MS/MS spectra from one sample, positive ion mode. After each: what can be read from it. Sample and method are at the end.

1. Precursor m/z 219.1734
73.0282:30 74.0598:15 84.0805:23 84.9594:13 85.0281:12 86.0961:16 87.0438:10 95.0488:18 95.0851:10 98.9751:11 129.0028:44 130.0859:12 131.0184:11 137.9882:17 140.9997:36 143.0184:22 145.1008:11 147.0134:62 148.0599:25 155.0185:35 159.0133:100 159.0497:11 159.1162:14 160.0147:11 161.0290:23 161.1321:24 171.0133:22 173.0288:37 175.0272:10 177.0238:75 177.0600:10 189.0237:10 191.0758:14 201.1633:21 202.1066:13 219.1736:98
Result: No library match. Formula: undetermined. Precursor loses H2O to 201.1633. Small ions: 161.1321 C12H17+, 159.1162 C12H15+, 145.1008 C11H13+, 95.0851 C7H11+, 95.0488 C6H7O+. Retention 386 s.

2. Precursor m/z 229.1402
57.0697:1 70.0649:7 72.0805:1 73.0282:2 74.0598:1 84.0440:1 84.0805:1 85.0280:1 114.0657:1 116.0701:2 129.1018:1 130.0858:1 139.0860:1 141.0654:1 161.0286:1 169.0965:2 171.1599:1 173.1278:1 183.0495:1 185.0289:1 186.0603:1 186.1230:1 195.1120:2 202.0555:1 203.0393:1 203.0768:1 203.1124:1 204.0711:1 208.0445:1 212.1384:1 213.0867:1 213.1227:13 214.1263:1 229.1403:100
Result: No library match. Formula: undetermined. Small ions: 173.1278 C8H17N2O2+, 169.0965 C8H13N2O2+, 114.0657 C4H8N3O+, 84.0805 C5H10N+, 72.0805 C4H10N+, 70.0649 C4H8N+. Possible markers: 70.0649 (proline immonium). Retention 388 s.

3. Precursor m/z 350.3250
57.0697:28[C4H9+] 59.0489:10[C3H7O+] 70.0649:6 71.0852:21[C5H11+] 73.0282:7[C3H5O2+] 85.0281:7[C4H5O2+] 85.1008:14[C6H13+] 87.0437:39[C4H7O2+] 89.0593:35 101.0593:100[C5H9O2+] 107.0700:6[C4H11O3+] 110.0710:5 133.0855:11 151.0959:32[C6H15O4+ (C13H29N lost)] 156.0762:5 173.0284:4 212.0396:7 224.0448:6 227.1999:47 230.0502:40 230.1042:7 231.0510:5 243.9440:4 245.0501:10 248.0607:10 249.0428:4 254.0553:4 261.9562:11 262.9519:9 273.9542:5 291.0551:6
Result: Ion C19H44NO4+, likely [M+NH4]+ of C19H40O4; structure open. A better scan would help confirm this. Retention 389 s.
Ranked candidates for C19H40O4 [M+NH4]+: 2-[2-(2-tridecoxyethoxy)ethoxy]ethanol, CCCCCCCCCCCCCOCCOCCOCCO, p=0.37 | 2-[2-[2-(11-methyldodecoxy)ethoxy]ethoxy]ethanol, CC(C)CCCCCCCCCCOCCOCCOCCO, p=0.04 | none of these, p=0.59

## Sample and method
Species: Archangium primigenium
Mass spectrometer: Orbitrap Fusion
Run details: method: Orbitrap Fusion
Title: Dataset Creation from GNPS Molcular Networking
